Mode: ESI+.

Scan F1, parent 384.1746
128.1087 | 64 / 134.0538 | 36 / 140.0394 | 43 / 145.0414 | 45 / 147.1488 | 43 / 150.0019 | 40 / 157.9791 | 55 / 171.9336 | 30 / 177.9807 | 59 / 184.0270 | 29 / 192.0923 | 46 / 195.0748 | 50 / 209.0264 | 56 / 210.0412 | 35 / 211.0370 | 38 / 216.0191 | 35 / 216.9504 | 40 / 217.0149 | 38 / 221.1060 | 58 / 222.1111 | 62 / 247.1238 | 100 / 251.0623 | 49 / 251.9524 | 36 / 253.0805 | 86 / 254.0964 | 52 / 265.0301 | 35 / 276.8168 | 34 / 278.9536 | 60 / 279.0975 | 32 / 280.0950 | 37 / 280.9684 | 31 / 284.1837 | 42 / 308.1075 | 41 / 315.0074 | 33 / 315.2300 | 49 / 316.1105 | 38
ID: Tentatively Quetiapine, OCCOCCN1CCN(C2=Nc3ccccc3Sc3ccccc32)CC1 (C21H25N3O2S, [M+H]+). Elutes at 2.9 min.
Ranked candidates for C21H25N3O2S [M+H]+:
- 61% Quetiapine, OCCOCCN1CCN(C2=Nc3ccccc3Sc3ccccc32)CC1
- 3% CCOCC[N+]1([O-])CCN(C2=Nc3ccccc3Sc3ccccc32)CC1 (in silico)
- 36% something else
Peaks:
- 145.0414 C5H9N2OS+
- 147.1488 C7H19N2O+
- 150.0019 C7H4NOS+
- 221.1060 C15H13N2+
- 251.0623 C15H11N2S+
- 253.0805 C15H13N2S+
- 279.0975 C17H15N2S+
- 308.1075 C19H18NOS+
- 316.1105 C16H18N3O2S+

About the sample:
MS platform: maXis
Run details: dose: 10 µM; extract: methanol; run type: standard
Project: NIH Pharmacologically Active Library
